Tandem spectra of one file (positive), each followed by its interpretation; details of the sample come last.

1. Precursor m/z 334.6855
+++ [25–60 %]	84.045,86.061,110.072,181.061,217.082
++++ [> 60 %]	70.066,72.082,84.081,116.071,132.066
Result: Low-mass fragments fit 132.066 C5H10NO3+, 116.071 C5H10NO2+, 86.061 C4H8NO+, 84.081 C5H10N+, 84.045 C4H6NO+, 72.082 C4H10N+, 70.066 C4H8N+. No formula scored well. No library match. Eluted at 7.0 min.

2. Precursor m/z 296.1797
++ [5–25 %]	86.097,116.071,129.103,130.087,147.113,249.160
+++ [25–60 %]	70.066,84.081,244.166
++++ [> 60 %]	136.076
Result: Low-mass fragments fit 86.097 C5H12N+, 84.081 C5H10N+, 70.066 C4H8N+. No formula scored well. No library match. Eluted at 7.2 min.

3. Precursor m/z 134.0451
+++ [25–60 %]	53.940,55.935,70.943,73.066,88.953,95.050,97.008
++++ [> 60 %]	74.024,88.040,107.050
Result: Ion formula C4H8NO4+; adduct and structure open. Some main peaks are unassigned, so the spectrum may be mixed. Eluted at 6.1 min.

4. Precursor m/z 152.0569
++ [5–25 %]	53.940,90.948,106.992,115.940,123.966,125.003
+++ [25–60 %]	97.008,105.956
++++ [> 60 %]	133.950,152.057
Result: Best ion formula, uncertain: C5H6N5O+. This spectrum alone may not be enough to confirm it. Some main peaks are unassigned, so the spectrum may be mixed. Eluted at 4.1 min.

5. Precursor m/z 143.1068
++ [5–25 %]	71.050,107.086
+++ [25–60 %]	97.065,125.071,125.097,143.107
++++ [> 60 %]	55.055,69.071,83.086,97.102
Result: C8H15O2+; most likely C8H14O2 as [M+H]+. No structure assigned. Eluted at 5.0 min.
Peak assignments: 143.107 C8H15O2+ precursor; 125.097 C8H13O+ loss of H2O; 107.086 C8H11+ loss of 2 H2O; 97.102 C7H13+ loss of CH2O2; 97.065 C6H9O+ loss of C2H6O; 83.086 C6H11+ loss of C2H4O2; 71.050 C4H7O+ loss of C4H8O; 69.071 C5H9+ loss of C3H6O2; 55.055 C4H7+ loss of C4H8O2

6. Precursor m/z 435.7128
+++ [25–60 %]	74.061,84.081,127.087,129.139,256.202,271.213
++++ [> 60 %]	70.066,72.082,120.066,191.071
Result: Low-mass fragments fit 129.139 C7H17N2+, 120.066 C4H10NO3+, 84.081 C5H10N+, 74.061 C3H8NO+, 72.082 C4H10N+, 70.066 C4H8N+. No formula scored well. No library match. Eluted at 7.3 min.

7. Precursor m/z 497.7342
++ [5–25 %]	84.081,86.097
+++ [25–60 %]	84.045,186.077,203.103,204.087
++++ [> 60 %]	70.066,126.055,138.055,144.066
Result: Low-mass fragments fit 144.066 C6H10NO3+, 86.097 C5H12N+, 84.081 C5H10N+, 84.045 C4H6NO+, 70.066 C4H8N+. No formula scored well. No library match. Eluted at 7.2 min.

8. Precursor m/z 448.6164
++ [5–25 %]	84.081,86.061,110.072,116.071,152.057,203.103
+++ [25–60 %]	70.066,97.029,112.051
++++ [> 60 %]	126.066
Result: Low-mass fragments fit 126.066 C5H8N3O+, 116.071 C5H10NO2+, 86.061 C4H8NO+, 84.081 C5H10N+, 70.066 C4H8N+. No formula scored well. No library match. Eluted at 7.2 min.

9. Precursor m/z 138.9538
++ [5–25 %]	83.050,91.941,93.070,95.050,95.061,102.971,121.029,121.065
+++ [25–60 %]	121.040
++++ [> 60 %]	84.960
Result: No formula scored well. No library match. Eluted at 5.4 min.

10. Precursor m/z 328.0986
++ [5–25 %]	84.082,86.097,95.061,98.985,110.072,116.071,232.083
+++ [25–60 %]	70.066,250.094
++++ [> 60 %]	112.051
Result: Low-mass fragments fit 116.071 C5H10NO2+, 95.061 C5H7N2+, 86.097 C5H12N+, 84.082 C5H10N+, 70.066 C4H8N+. No formula scored well. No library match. Eluted at 6.8 min.

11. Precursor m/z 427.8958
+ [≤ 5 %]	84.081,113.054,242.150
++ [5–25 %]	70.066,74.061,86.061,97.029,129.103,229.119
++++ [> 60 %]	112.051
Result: Low-mass fragments fit 86.061 C4H8NO+, 74.061 C3H8NO+, 70.066 C4H8N+. No formula scored well. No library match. Eluted at 6.6 min.

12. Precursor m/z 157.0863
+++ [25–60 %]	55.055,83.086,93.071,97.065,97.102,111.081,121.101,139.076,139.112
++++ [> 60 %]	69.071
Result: C8H13O3+; most likely C8H12O3 as [M+H]+. No structure assigned. Eluted at 6.5 min.
Peak assignments: 139.076 C8H11O2+ loss of H2O; 111.081 C7H11O+ loss of CH2O2; 97.065 C6H9O+ loss of C2H4O2; 93.071 C7H9+ loss of CH2O2 + H2O; 83.086 C6H11+ loss of C2H2O3; 69.071 C5H9+ loss of C3H4O3; 55.055 C4H7+ loss of C4H6O3

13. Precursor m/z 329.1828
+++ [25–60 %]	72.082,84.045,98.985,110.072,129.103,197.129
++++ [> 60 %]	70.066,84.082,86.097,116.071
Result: Best ion formula, uncertain: C14H25N4O5+. Eluted at 7.2 min.
Peak assignments: 197.129 C10H17N2O2+ loss of C4H8N2O3; 129.103 C6H13N2O+; 116.071 C5H10NO2+; 110.072 C5H8N3+; 86.097 C5H12N+; 84.082 C5H10N+; 84.045 C4H6NO+; 72.082 C4H10N+; 70.066 C4H8N+

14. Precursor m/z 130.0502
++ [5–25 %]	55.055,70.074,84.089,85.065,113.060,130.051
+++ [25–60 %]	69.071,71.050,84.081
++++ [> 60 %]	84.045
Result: Ion formula C5H8NO3+; adduct and structure open. Eluted at 4.7 min.

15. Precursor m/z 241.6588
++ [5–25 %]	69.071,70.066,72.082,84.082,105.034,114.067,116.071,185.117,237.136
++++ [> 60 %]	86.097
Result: No formula scored well. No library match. Eluted at 7.2 min.

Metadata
Sample origin: Mus musculus
Mass spectrometer: Q-Exactive
Study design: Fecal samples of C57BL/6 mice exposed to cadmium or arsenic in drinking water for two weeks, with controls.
Run details: method: nanoLC Q-Exactive positive DDA; strain: C57BL/6; material: feces; medium: drinking water; time: 2 weeks exposure
Dataset: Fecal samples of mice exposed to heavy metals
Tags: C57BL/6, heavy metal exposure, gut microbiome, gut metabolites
